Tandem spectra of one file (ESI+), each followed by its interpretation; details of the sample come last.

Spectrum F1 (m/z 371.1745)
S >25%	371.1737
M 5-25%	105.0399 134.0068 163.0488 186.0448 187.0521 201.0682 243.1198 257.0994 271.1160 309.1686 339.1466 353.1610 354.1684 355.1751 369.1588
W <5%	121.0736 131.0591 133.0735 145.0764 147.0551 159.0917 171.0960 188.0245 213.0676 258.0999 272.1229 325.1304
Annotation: Losses from the precursor: CH4O to 339.1466. No formula scored well. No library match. Eluted at 2.9 min.

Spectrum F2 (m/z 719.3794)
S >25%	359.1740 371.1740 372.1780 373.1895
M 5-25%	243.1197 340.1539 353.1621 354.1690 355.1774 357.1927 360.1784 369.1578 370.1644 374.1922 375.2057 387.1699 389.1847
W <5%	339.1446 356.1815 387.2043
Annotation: Tentative formulas, best first: C34H59N2O12S+, score 0.20. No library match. Eluted at 2.9 min.

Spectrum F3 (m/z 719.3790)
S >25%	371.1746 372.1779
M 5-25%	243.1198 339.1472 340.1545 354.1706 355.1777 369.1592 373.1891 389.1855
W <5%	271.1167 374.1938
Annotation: Tentative formulas, best first: C34H59N2O12S+, score 0.11. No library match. Eluted at 2.9 min.

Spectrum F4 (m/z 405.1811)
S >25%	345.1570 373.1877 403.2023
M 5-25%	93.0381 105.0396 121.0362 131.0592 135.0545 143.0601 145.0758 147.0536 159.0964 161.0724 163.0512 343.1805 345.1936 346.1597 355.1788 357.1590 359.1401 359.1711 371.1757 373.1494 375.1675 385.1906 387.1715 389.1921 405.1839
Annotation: No formula scored well. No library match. Eluted at 2.8 min.

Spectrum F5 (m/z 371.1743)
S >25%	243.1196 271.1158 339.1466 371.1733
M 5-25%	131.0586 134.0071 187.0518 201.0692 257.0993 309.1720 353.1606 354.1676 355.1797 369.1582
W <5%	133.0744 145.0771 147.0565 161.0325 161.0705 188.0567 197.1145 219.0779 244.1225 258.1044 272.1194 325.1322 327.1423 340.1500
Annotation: Losses from the precursor: CH4O to 339.1466, C2H6O to 325.1322. No formula scored well. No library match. Eluted at 2.9 min.

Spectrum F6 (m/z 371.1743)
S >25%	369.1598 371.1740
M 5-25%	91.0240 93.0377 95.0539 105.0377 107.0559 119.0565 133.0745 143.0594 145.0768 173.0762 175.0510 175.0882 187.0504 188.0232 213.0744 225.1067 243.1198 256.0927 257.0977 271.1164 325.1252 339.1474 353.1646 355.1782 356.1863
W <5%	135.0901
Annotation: Losses from the precursor: CH4O to 339.1474. No formula scored well. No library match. Eluted at 2.9 min.

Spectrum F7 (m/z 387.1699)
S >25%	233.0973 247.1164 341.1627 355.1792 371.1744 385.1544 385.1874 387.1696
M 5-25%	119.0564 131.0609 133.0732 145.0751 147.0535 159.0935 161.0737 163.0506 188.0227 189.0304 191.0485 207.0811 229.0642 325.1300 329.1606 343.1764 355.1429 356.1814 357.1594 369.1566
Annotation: Losses from the precursor: CH2O to 357.1594, CH4O to 355.1429, CH2O2 to 341.1627. No formula scored well. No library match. Eluted at 2.9 min.

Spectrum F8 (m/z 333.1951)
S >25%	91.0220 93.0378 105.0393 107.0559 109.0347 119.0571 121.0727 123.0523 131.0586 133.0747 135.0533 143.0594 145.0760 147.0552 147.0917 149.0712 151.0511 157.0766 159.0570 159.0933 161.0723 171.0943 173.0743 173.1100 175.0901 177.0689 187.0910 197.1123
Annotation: No formula scored well. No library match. Eluted at 2.8 min.

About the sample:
Organism or sample type: Sarcophyton glaucum
Acquired on: maXis
Latitude and longitude as deposited: 7.54 N, 134.47 E
Genotype: clade D
Material: soft coral tissue, dried
Extract: dichloromethane-methanol (1:1)
Method: C18 reverse phase, ESI positive, maXis
Title: Sarcophyton coral samples from Palau
